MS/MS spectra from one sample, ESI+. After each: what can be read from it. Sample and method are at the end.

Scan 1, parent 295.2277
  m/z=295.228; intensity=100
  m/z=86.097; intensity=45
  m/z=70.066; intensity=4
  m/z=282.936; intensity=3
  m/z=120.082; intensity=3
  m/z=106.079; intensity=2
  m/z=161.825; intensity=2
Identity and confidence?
Fragments with one fitting formula: 86.097 C5H12N+. Often a marker: 86.097 (leucine or isoleucine immonium); isomers are possible. RT 612 s.

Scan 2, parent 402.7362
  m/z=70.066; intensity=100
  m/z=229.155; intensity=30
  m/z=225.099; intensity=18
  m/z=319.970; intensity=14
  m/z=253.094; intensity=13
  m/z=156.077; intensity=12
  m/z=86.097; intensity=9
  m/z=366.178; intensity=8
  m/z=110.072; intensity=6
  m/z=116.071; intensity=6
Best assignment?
Fragments with one fitting formula: 156.077 C6H10N3O2+, 116.071 C5H10NO2+, 110.072 C5H8N3+, 86.097 C5H12N+. RT 615 s.

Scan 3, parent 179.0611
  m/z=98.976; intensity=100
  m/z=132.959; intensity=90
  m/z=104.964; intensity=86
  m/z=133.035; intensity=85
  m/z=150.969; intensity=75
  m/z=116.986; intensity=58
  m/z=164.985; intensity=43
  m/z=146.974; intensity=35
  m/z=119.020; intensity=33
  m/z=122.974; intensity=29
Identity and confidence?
Tentative composition C12H7N2+. May be an in-source fragment. Much of the strong signal is not assigned to this ion. RT 613 s.

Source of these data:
Organism: Pseudomonas putida
MS platform: Q Exactive
Preparation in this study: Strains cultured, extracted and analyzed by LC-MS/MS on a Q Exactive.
Strain: NA-1
Title: Tiny Earth JGI strains Batch 1
Tags: Tiny Earth, JGI, Antibiotic Discovery
